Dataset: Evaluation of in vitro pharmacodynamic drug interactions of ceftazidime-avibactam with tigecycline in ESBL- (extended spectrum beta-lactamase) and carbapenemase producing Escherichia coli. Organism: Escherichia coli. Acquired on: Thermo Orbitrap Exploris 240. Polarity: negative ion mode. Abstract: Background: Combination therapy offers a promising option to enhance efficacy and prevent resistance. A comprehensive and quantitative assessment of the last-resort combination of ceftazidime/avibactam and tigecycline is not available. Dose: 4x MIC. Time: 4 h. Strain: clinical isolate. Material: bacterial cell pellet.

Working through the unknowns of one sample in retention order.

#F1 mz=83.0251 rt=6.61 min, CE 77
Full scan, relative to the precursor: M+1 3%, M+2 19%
'40.007': 97 | '41.015': 395 | '52.903': 70 | '62.050': 67 | '68.002': 81 C2N2O-• |
'83.025': 1000 C3H3N2O- (precursor)
Call: Likely formula C3H4N2O ([M-H]-, ion C3H3N2O-). (p = 0.78).
Possible structures for C3H4N2O [M-H]- (probability): 1,3-Dihydroimidazol-2-one, O=c1[nH]cc[nH]1: 28% | Cyanoacetamide, N#CCC(N)=O: 6% | other: 66%

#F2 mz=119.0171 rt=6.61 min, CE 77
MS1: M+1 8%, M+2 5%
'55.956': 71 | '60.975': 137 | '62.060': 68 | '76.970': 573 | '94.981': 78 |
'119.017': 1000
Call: Likely inorganic or metal-containing ion. (p = 0.80)

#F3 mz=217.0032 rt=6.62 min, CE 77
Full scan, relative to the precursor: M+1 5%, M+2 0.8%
'59.014': 1000 C2H3O2- (loss of C2H6O6S) | '80.018': 36 | '80.917': 41 | '174.992': 305 C2H7O7S- (loss of C2H2O) | '217.004': 90 C4H9O8S- (precursor)
Call: Best ion formula, uncertain: C4H9O8S-. This ion alone may not settle the call. (p = 0.64)

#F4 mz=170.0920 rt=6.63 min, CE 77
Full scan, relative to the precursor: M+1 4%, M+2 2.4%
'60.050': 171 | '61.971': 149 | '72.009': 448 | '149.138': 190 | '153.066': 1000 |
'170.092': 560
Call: Losses from the precursor: NH3 to 153.066. No confident formula. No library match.

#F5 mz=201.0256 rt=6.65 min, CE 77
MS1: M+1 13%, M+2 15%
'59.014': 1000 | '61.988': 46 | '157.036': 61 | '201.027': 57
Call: Formula candidates: C5H13O4S2- 0.13. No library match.

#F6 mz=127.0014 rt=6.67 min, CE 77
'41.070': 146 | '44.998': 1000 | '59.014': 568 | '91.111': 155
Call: Likely salt cluster ion: C3H4O4Na-. A better scan would help confirm this. (p = 0.94)

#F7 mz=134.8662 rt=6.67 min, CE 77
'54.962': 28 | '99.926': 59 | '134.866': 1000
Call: Likely inorganic or metal-containing ion. A better scan would help confirm this. (p = 0.71) The spectrum may be mixed.

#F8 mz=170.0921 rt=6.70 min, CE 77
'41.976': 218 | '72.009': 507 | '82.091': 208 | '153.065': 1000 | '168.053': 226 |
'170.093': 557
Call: Losses from the precursor: NH3 to 153.065. No confident formula. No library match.

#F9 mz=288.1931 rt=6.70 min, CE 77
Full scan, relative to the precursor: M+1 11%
'59.014': 1000 C2H3O2- | '71.949': 273 | '102.909': 237 | '163.041': 226 | '246.915': 228
Call: Best ion formula, uncertain: C13H26N3O4-. (p = 0.75)

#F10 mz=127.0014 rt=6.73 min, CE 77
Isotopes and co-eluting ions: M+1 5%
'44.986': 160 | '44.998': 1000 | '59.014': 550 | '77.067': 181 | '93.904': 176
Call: Likely salt cluster ion: C3H4O4Na-. (p = 0.96)

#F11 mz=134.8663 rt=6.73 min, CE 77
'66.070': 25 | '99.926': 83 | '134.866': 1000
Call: Likely inorganic or metal-containing ion. A better scan would help confirm this. (p = 0.78) The spectrum may be mixed.

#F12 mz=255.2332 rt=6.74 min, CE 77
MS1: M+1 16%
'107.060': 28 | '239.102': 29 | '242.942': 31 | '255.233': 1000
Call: Ion formula C16H31O2-; adduct and structure open.

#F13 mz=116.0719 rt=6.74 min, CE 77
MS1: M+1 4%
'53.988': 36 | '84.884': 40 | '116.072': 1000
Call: Ion formula C5H10NO2-; adduct and structure open. A better scan would help confirm this.

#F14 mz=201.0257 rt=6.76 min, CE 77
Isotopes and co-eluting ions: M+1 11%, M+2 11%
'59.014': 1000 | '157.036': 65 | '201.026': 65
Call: Formula candidates: C5H13O4S2- 0.12. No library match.

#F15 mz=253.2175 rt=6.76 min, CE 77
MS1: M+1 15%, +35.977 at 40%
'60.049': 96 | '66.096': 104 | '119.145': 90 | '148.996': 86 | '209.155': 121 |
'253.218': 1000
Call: Likely formula C16H30O2 ([M-H]-, ion C16H29O2-).
